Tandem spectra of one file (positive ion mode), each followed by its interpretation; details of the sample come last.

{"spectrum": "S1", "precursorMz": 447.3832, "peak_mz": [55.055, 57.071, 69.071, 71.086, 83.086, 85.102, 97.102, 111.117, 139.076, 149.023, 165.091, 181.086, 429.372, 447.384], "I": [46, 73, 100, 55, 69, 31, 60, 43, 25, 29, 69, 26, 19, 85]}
Best ion formula, uncertain: C29H51O3+. The call may need more than this one scan. (p = 0.59). Energy setting: 27.5.
Structure candidates for C29H50O3 [M+H]+, most likely first: Tocopherylquinone, CC1=C(C)C(=O)C(CCC(C)(O)CCCC(C)CCCC(C)CCCC(C)C)=C(C)C1=O (21%) | Cc1c(O)c(C)c2c(c1CO)OC(C)(CCCC(C)CCCC(C)CCCC(C)C)CC2 (10%) | Cc1c(C)c2c(c(C)c1O)CCC(C)(CCCC(C)CCCC(C)CCCC(C)(C)O)O2 (4%) | CC1=C(C)C(C)(O)C(=O)C2=C1OC(C)(CCCC(C)CCCC(C)CCCC(C)C)CC2 (3%) | CCCCCCCCCCCCCCCCC(C)(O)CCC1=C(C)C(=O)C(C)=C(C)C1=O (3%) | other (59%)

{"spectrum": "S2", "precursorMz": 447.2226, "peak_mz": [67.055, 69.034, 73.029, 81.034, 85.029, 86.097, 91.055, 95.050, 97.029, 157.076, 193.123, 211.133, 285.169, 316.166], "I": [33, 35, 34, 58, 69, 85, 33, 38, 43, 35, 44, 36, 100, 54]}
Neutral losses: C6H10O5 to 285.169. Small ions: 86.097 C5H12N+, 85.029 C4H5O2+, 81.034 C5H5O+. Possible markers: 86.097 (leucine or isoleucine immonium). Energy setting: 27.5.

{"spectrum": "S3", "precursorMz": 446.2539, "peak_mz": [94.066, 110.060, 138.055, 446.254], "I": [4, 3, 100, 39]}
Assigned ions: 138.055 C7H8NO2+, 94.066 C6H8N+. Best ion formula, uncertain: C25H36NO6+. (p = 0.73). Energy setting: 27.5.

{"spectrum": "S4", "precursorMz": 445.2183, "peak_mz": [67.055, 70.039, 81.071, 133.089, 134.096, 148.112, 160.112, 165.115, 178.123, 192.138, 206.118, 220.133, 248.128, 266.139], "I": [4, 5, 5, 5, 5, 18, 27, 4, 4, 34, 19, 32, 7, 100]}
Candidate ion formulas, none certain: C20H33N2O9+ (score 0.55, explains 93%). Small ions: 160.112 C11H14N+, 148.112 C10H14N+. Energy setting: 27.5.

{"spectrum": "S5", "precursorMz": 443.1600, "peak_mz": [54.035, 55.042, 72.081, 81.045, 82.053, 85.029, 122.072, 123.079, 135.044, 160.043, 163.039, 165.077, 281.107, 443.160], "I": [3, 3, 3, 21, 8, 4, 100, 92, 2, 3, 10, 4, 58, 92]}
Best ion formula, uncertain: C18H27N4O7S+. (p = 0.67). Energy setting: 27.5.
Structure candidates for C18H26N4O7S [M+H]+, most likely first: Cc1ncc(Cn2c(C)c(CCOC3OC(CO)C(O)C(O)C3O)sc2=O)c(N)n1 (in silico) (17%) | other (83%)

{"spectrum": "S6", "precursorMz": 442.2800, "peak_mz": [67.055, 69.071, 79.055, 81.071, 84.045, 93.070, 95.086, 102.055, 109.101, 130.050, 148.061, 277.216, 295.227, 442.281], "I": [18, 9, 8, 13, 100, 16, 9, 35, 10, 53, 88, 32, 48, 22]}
Likely formula C23H39NO7 ([M+H]+, ion C23H40NO7+). Likely class: Carboxylic acids and derivatives. (p = 0.73). Energy setting: 27.5.

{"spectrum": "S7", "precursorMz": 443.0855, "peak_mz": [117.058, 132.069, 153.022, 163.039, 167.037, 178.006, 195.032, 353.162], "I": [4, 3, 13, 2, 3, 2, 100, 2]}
Candidate ion formulas, none certain: C18H20ClN2O9+ (score 0.49, explains 92%). Energy setting: 27.5.

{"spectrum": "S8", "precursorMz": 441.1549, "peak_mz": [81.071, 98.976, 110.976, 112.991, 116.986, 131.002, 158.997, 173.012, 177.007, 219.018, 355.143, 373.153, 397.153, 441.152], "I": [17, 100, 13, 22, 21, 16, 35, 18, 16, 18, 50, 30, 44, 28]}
No annotation. Energy setting: 27.5.

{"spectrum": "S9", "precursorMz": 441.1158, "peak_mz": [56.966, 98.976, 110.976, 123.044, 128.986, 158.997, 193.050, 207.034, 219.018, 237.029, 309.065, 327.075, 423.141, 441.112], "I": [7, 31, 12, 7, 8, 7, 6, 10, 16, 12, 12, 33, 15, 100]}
Small ions: 123.044 C7H7O2+. Energy setting: 27.5.

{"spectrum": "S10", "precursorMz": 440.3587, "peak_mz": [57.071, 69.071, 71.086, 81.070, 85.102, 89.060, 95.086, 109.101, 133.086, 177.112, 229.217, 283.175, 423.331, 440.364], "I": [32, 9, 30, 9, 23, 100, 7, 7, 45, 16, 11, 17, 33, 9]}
Main product ions: 133.086 C6H13O3+, 89.060 C4H9O2+. Tentatively CCCCCCCCCCOCCOCCOCCOCCOCCOCCO or a related isomer (C22H46O7, [M+NH4]+). Likely class: Organooxygen compounds. (p = 0.61). Energy setting: 27.5.
Structure candidates for C22H46O7 [M+NH4]+, most likely first: CCCCCCCCCCOCCOCCOCCOCCOCCOCCO (61%) | CC(C)CCCCCCCOCCOCCOCCOCCOCCOCCO (6%) | other (33%)

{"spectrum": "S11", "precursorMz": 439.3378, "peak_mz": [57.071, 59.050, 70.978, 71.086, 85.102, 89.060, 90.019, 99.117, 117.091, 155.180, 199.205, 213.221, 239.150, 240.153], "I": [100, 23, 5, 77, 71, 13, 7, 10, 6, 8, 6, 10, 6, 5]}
Small ions: 99.117 C7H15+, 89.060 C4H9O2+, 85.102 C6H13+. Energy setting: 27.5.

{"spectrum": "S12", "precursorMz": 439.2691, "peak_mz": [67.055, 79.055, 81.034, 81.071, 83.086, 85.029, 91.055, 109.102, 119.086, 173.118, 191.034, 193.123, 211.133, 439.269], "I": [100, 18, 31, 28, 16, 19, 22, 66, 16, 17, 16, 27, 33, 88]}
Likely formula C24H38O7 ([M+H]+, ion C24H39O7+). (p = 0.75). Energy setting: 27.5.

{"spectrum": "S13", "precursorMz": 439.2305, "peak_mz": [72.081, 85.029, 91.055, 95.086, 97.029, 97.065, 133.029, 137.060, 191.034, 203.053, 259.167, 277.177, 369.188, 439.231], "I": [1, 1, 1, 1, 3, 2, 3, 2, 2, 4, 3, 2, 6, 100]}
Neutral losses: C6H12O6 to 259.167. Small ions: 97.065 C6H9O+, 97.029 C5H5O2+, 72.081 C4H10N+. Energy setting: 27.5.

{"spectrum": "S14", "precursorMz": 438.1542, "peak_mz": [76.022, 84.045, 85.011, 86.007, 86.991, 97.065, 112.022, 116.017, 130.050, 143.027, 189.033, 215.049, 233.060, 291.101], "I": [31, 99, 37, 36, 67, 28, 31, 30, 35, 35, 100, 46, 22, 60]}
Likely formula C16H27N3O9S ([M+H]+, ion C16H28N3O9S+). (p = 0.77). Energy setting: 27.5.

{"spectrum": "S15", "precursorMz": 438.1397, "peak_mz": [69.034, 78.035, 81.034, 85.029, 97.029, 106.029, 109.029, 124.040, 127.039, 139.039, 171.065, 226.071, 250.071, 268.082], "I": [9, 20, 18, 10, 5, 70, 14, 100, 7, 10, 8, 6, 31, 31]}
Likely formula C20H23NO10 ([M+H]+, ion C20H24NO10+). Likely class: Organooxygen compounds. (p = 0.80). Energy setting: 27.5.

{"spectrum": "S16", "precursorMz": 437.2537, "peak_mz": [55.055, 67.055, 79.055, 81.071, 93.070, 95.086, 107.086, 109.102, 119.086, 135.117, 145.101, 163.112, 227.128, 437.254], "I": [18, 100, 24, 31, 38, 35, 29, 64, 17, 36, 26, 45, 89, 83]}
Fragment formulas: 227.128 C12H19O4+, 67.055 C5H7+. Best ion formula, uncertain: C24H37O7+. (p = 0.59). Energy setting: 27.5.

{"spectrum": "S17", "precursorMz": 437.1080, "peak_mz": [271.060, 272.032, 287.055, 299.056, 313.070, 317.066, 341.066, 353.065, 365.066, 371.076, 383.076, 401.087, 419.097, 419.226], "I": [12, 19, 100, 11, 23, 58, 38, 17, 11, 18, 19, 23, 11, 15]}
Tentatively Homomangiferin, COc1cc2oc3cc(O)c(O)cc3c(=O)c2c(O)c1C1OC(CO)C(O)C(O)C1O or a related isomer (C20H20O11, [M+H]+). Likely class: Benzopyrans. (p = 0.51). Energy setting: 27.5.
Structure candidates for C20H20O11 [M+H]+, most likely first: Irisxanthone, COc1c(O)ccc2c(=O)c3c(O)c(C4OC(CO)C(O)C(O)C4O)c(O)cc3oc12 (20%) | 7-O-Methylmangiferin, COc1cc2c(=O)c3c(O)c(C4OC(CO)C(O)C(O)C4O)c(O)cc3oc2cc1O (9%) | Homomangiferin, COc1cc2oc3cc(O)c(O)cc3c(=O)c2c(O)c1C1OC(CO)C(O)C(O)C1O (4%) | other (67%)

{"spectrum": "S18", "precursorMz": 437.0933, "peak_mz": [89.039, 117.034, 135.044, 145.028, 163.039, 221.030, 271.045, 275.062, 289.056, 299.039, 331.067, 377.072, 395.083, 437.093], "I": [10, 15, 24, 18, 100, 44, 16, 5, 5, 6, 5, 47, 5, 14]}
Candidate ion formulas, none certain: C16H21O14+ (score 0.87, explains 97%); C17H25O9S2+ (score 0.08, explains 97%). If right, neutral C16H20O14, [M+H]+. If C16H21O14+: fragment formulas: 377.072 C14H17O12+, 221.030 C7H9O8+, 163.039 C9H7O3+. Neutral losses: C2H4O2 to 377.072. Energy setting: 27.5.

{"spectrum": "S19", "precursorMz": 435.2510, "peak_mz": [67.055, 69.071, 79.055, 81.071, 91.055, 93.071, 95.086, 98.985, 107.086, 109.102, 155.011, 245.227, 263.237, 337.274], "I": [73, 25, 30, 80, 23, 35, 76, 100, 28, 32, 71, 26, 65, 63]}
Tentatively the lipid LPA 18:2 (C21H39O7P, [M+H]+). (p = 0.51). Energy setting: 27.5.

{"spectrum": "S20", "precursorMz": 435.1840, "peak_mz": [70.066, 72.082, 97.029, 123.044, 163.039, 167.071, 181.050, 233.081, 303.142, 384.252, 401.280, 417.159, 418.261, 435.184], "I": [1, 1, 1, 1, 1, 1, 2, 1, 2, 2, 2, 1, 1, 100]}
Neutral losses: C5H8O4 to 303.142. Small ions: 123.044 C7H7O2+, 97.029 C5H5O2+, 70.066 C4H8N+. Possible markers: 70.066 (proline immonium). Energy setting: 27.5.

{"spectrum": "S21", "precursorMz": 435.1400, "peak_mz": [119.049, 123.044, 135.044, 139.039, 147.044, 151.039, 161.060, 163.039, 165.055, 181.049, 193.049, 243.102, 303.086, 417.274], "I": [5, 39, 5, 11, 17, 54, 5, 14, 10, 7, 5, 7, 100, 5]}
Small ions: 139.039 C7H7O3+, 123.044 C7H7O2+. Energy setting: 27.5.

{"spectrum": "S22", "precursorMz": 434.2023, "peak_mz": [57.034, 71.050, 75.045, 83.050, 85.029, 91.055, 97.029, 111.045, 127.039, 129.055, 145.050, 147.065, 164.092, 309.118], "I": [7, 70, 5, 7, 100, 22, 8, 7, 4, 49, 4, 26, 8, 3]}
Tentatively CC1OC(OC2C(OCc3ccccc3)OC(CO)C(O)C2O)C(O)C(O)C1O or a related isomer (C19H28O10, [M+NH4]+). Likely class: Organooxygen compounds. (p = 0.52). Energy setting: 27.5.
Structure candidates for C19H28O10 [M+NH4]+, most likely first: hydrangeifolin I, CC1OC(OCC2OC(OCc3ccccc3)C(O)C(O)C2O)C(O)C(O)C1O (15%) | CC1OC(OC2C(OCc3ccccc3)OC(CO)C(O)C2O)C(O)C(O)C1O (12%) | other (73%)

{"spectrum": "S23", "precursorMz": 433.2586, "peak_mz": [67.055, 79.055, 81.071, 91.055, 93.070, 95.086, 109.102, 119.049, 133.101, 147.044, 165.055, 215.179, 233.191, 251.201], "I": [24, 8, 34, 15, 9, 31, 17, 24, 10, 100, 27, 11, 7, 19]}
Likely formula C25H36O6 ([M+H]+, ion C25H37O6+). (p = 0.84). Energy setting: 27.5.

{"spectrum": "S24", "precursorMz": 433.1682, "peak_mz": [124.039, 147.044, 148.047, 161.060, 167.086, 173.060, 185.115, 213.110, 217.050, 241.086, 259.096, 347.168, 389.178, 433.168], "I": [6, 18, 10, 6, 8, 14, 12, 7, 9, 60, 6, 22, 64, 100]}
Neutral losses: CO2 to 389.178, C3H2O3 to 347.168. Small ions: 124.039 C6H6NO2+. Energy setting: 27.5.

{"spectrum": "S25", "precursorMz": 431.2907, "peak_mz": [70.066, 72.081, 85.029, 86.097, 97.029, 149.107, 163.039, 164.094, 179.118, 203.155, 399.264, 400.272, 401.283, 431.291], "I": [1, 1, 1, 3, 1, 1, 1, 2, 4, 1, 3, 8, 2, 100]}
Fragment formulas: 179.118 C10H15N2O+, 86.097 C5H12N+. Best ion formula, uncertain: C25H39N2O4+. (p = 0.79). Energy setting: 27.5.

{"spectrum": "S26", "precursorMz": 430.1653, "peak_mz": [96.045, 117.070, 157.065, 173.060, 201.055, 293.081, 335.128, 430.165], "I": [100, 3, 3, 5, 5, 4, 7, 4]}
Candidate ion formulas, none certain: C26H24NO5+ (score 0.89, explains 96%). If C26H24NO5+: assigned ions: 335.128 C21H19O4+, 96.045 C5H6NO+. Energy setting: 27.5.

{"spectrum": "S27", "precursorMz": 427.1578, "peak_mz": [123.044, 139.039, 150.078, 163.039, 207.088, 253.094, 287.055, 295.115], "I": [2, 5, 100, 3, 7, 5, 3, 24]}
Likely formula C16H22N6O8 ([M+H]+, ion C16H23N6O8+). Likely class: Purine nucleosides. (p = 0.83). Energy setting: 27.5.
Structure candidates for C16H22N6O8 [M+H]+, most likely first: CC(O)C(NC(=O)N(C)c1ncnc2c1ncn2C1OC(CO)C(O)C1O)C(=O)O (51%) | other (49%)

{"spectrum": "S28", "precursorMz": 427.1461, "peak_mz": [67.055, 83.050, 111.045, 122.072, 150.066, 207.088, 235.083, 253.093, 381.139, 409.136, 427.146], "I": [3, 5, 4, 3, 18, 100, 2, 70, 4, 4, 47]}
Candidate ion formulas, none certain: C17H23N4O9+ (score 0.89, explains 88%). If right, neutral C17H22N4O9, [M+H]+. If C17H23N4O9+: fragments: 150.066 C7H8N3O+, 83.050 C5H7O+. Energy setting: 27.5.

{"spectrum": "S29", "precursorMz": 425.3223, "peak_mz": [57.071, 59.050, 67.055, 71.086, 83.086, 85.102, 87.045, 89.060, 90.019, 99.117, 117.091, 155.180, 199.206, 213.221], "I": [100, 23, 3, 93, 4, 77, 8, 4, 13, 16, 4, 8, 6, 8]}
Small ions: 155.180 C11H23+, 99.117 C7H15+, 85.102 C6H13+. Energy setting: 27.5.

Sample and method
Organism listed for the study: Coffea arabica
MS platform: Q Exactive
Data set: Reference metabolome of Coffea arabica, several tissues, redundant spectra removed
